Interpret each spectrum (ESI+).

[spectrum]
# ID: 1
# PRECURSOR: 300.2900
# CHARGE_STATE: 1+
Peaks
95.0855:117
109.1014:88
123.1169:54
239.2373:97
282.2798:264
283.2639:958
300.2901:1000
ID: Likely Palmitoylethanolamide, CCCCCCCCCCCCCCCC(=O)NCCO or a close isomer (C18H37NO2, [M+H]+). Likely class: Organonitrogen compounds. (p = 0.74). Eluted at 530 s.
Chance of each structure for C18H37NO2 [M+H]+: 74% Palmitoylethanolamide, CCCCCCCCCCCCCCCC(=O)NCCO; 4% 2-aminoethyl hexadecanoate, CCCCCCCCCCCCCCCC(=O)OCCN; 22% not listed
Fragment ions: 95.0855: C7H11+; 109.1014: C8H13+ (loss of C10H25NO2); 123.1169: C9H15+ (loss of C9H23NO2); 239.2373: C16H31O+ (loss of C2H7NO); 282.2798: C18H36NO+ (loss of H2O); 283.2639: C18H35O2+ (loss of NH3); 300.2901: precursor

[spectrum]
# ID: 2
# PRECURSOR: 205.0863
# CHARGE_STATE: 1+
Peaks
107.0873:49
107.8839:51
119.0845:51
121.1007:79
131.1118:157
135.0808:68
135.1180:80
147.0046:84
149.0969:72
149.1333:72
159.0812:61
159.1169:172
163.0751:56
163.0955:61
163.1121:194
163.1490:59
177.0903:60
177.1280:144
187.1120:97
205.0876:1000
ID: Tentative composition C12H13O3+. A better scan would help confirm this. Eluted at 562 s.

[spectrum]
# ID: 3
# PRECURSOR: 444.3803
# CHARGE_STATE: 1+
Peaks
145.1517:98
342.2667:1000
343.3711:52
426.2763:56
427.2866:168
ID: Tentative composition C24H50N3O4+. A better scan would help confirm this. Eluted at 582 s.

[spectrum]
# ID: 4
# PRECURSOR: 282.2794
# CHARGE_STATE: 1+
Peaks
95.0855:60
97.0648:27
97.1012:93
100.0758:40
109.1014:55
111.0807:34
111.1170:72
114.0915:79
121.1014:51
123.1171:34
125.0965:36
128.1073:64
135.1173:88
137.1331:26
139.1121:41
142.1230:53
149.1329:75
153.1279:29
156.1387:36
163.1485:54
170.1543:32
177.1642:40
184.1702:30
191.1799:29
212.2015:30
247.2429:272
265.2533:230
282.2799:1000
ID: A weak lead: FA 18:1 amide, C18H35NO, [M+H]+. (p = 0.53). Eluted at 572 s.
Fragment ions: 95.0855: C7H11+ (loss of C11H25NO); 97.0648: C6H9O+ (loss of C12H27N); 97.1012: C7H13+ (loss of C11H23NO); 100.0758: C5H10NO+ (loss of C13H26); 109.1014: C8H13+ (loss of C10H23NO); 111.0807: C7H11O+ (loss of C11H25N); 111.1170: C8H15+ (loss of C10H21NO); 114.0915: C6H12NO+ (loss of C12H24); 121.1014: C9H13+ (loss of C9H23NO); 123.1171: C9H15+ (loss of C9H21NO); 125.0965: C8H13O+ (loss of C10H23N); 128.1073: C7H14NO+ (loss of C11H22); 135.1173: C10H15+ (loss of C8H21NO); 137.1331: C10H17+ (loss of C8H19NO); 139.1121: C9H15O+ (loss of C9H21N); 142.1230: C8H16NO+ (loss of C10H20); 149.1329: C11H17+ (loss of C7H19NO); 153.1279: C10H17O+ (loss of C8H19N); 156.1387: C9H18NO+ (loss of C9H18); 170.1543: C10H20NO+ (loss of C8H16); 184.1702: C11H22NO+ (loss of C7H14); 212.2015: C13H26NO+ (loss of C5H10); 247.2429: C18H31+ (loss of H2O + NH3); 265.2533: C18H33O+ (loss of NH3); 282.2799: precursor

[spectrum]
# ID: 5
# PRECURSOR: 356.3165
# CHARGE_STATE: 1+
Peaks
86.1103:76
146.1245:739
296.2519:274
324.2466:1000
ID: Tentative composition C21H42NO3+. Some main peaks are unassigned, so the spectrum may be mixed. Eluted at 565 s.

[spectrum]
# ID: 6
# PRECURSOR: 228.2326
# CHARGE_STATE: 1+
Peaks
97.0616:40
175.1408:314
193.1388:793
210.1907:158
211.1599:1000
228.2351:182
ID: The ion is C14H30NO+. A better scan would help confirm this. Some main peaks are unassigned, so the spectrum may be mixed. Eluted at 579 s.

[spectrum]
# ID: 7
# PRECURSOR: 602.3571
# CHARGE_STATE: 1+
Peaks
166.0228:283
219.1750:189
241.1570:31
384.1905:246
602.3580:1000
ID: [M+Na]+ of C34H49N3O5, probably Cn1c(=O)n(Cc2cc(C(C)(C)C)c(O)c(C(C)(C)C)c2)c(=O)n(Cc2cc(C(C)(C)C)c(O)c(C(C)(C)C)c2)c1=O. Likely class: Benzene and substituted derivatives. (p = 0.77). Eluted at 552 s.
Chance of each structure for C34H49N3O5 [M+Na]+: 77% Cn1c(=O)n(Cc2cc(C(C)(C)C)c(O)c(C(C)(C)C)c2)c(=O)n(Cc2cc(C(C)(C)C)c(O)c(C(C)(C)C)c2)c1=O; 23% not listed
Fragment ions: 166.0228: C4H5N3NaO3+; 219.1750: C15H23O+ (piece *Cc1cc(C(C)(C)C)c(O)c(C(C)(C)C)c1); 241.1570: C15H22NaO+; 384.1905: C19H27N3NaO4+; 602.3580: precursor

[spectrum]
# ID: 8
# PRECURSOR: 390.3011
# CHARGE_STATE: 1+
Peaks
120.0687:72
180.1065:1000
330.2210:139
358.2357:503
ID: Tentative composition C24H40NO3+. A better scan would help confirm this. Some main peaks are unassigned, so the spectrum may be mixed. Eluted at 550 s.

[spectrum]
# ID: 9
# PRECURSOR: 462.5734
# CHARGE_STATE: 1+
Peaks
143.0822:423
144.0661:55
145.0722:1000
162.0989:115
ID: By mass alone: 144.0661 C6H10NO3+, 143.0822 C6H11N2O2+. Eluted at 580 s.

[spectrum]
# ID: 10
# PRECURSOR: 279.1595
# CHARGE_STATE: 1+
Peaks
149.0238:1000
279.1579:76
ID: [M+H]+ of C16H22O4; a weak lead is Dibutyl phthalate, CCCCOC(=O)c1ccccc1C(=O)OCCCC or something close to it. Likely class: Benzene and substituted derivatives. (p = 0.52). Eluted at 582 s.
Chance of each structure for C16H22O4 [M+H]+: 52% Dibutyl phthalate, CCCCOC(=O)c1ccccc1C(=O)OCCCC; 7% Diisobutyl phthalate, CC(C)COC(=O)c1ccccc1C(=O)OCC(C)C; 5% MEHP, CCCCC(CC)COC(=O)c1ccccc1C(=O)O; 36% not listed
Fragment ions: 149.0238: C8H5O3+ (loss of C8H18O); 279.1579: precursor

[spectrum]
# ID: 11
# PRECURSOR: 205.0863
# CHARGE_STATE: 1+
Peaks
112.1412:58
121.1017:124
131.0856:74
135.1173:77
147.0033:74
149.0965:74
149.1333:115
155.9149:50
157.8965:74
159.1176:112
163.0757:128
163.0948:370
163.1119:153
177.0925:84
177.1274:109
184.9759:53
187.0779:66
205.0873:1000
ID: Tentative composition C12H13O3+. Eluted at 589 s.

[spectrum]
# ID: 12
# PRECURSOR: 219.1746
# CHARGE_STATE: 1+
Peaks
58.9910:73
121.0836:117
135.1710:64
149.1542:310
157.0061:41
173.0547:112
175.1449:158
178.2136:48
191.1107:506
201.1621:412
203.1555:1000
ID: Tentative composition C15H23O+. A better scan would help confirm this. Eluted at 549 s.

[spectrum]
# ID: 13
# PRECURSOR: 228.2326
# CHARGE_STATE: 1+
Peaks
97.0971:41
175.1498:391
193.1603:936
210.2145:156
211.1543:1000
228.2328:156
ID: The ion is C14H30NO+. A better scan would help confirm this. Some main peaks are unassigned, so the spectrum may be mixed. Eluted at 612 s.

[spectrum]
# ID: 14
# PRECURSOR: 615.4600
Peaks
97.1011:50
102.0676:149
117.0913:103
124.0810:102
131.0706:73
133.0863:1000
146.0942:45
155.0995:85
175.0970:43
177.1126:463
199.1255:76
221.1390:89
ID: By mass alone: 133.0863 C6H13O3+, 131.0706 C6H11O3+, 117.0913 C6H13O2+. Eluted at 620 s.

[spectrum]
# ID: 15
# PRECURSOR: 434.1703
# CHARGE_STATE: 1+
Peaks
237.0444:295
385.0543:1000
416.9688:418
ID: Tentative composition C22H26F2N3O2S+. A better scan would help confirm this. Some main peaks are unassigned, so the spectrum may be mixed. Eluted at 605 s.

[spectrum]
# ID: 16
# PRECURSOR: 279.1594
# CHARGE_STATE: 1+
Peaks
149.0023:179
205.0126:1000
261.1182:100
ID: Tentative composition C16H23O4+. Some main peaks are unassigned, so the spectrum may be mixed. Eluted at 556 s.

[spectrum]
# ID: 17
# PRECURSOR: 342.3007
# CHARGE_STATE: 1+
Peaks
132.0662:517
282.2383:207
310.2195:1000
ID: Tentative composition C20H40NO3+. A better scan would help confirm this. Some main peaks are unassigned, so the spectrum may be mixed. Eluted at 535 s.

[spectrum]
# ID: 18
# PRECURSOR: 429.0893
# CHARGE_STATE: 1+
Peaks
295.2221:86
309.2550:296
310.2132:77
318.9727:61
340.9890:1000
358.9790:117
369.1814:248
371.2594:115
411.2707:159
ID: Reads as siloxane background ion. A better scan would help confirm this. (p = 0.93). Eluted at 567 s.

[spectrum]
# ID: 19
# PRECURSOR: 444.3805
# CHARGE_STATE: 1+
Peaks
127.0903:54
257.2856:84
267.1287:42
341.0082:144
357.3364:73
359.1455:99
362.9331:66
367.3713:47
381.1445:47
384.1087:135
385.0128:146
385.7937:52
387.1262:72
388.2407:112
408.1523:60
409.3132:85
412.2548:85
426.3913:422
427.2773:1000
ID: Reads as siloxane background ion. A better scan would help confirm this. (p = 0.93). Eluted at 612 s.

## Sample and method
Species: Homo sapiens
Acquired on: LTQ Velos ETD
Clinical group: reference population, no known metabolic disease
Material: cerebrospinal fluid
Method: LC-MS/MS lipidomics, positive mode
Title: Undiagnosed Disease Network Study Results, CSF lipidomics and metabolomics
